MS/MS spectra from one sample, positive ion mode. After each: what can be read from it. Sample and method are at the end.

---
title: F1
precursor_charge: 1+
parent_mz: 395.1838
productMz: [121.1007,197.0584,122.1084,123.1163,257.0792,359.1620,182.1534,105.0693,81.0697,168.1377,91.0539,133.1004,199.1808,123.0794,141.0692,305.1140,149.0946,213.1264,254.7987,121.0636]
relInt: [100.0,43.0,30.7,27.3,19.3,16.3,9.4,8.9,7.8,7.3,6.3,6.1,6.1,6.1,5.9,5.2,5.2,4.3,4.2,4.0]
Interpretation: Losses from the precursor: 2 H2O to 359.1620. By mass alone: 168.1377 C10H18NO+, 141.0692 C11H9+, 133.1004 C10H13+, 123.1163 C9H15+, 121.1007 C9H13+, 105.0693 C8H9+, 91.0539 C7H7+, 81.0697 C6H9+. No confident formula. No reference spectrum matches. RT = 9.6 min

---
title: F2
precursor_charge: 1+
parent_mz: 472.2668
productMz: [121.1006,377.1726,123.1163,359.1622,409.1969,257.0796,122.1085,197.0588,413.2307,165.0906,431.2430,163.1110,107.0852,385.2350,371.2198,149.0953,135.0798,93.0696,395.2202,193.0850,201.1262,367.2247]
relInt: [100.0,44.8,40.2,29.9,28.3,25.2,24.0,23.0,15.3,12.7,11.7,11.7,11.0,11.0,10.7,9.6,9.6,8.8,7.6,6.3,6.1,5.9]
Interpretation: Best ion formula, uncertain: C27H38NO6+. RT = 9.6 min.
Annotated peaks: 413.2307 C25H33O5+ (loss of C2H5NO); 395.2202 C25H31O4+ (loss of C2H7NO2); 385.2350 C24H33O4+ (loss of C3H5NO2); 377.1726 C24H25O4+ (loss of C3H13NO2); 371.2198 C23H31O4+; 367.2247 C24H31O3+; 359.1622 C24H23O3+; 257.0796 C15H13O4+; 201.1262 C14H17O+; 197.0588 C13H9O2+; 193.0850 C11H13O3+; 165.0906 C10H13O2+; 163.1110 C11H15O+; 149.0953 C10H13O+; 135.0798 C9H11O+; 123.1163 C9H15+; 121.1006 C9H13+; 107.0852 C8H11+; 93.0696 C7H9+
Chance of each structure for C27H39NO7 [M+H-H2O]+: CC1=CCCC2C1(C)CCC(C)C2(C)CC1=CC(=O)C(NC2C(O)OC(CO)C(O)C2O)=CC1=O, p=15%; none of these, p=85%

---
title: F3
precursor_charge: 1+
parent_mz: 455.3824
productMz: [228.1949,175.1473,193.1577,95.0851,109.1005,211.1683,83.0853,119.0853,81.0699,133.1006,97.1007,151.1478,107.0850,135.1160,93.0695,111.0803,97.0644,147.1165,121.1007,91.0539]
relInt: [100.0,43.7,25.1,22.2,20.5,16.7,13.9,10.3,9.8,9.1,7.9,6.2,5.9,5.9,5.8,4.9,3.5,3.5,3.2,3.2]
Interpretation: Best ion formula, uncertain: C26H51N2O4+. RT = 9.6 min.
Annotated peaks: 228.1949 C13H26NO2+; 211.1683 C13H23O2+; 193.1577 C13H21O+; 175.1473 C13H19+; 151.1478 C11H19+; 135.1160 C10H15+; 133.1006 C10H13+; 119.0853 C9H11+; 111.0803 C7H11O+; 109.1005 C8H13+; 107.0850 C8H11+; 97.1007 C7H13+; 95.0851 C7H11+; 93.0695 C7H9+; 83.0853 C6H11+; 81.0699 C6H9+

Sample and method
Source given for the study: environmental samples
Instrument: Q Exactive
Preparation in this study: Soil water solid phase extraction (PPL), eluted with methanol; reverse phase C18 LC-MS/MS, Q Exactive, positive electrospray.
Extract: solid phase extraction (PPL), methanol
Material: soil dissolved organic matter
Method: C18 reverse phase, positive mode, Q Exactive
Setting: Amazon rain-forest soil
Data set: Soil DOM
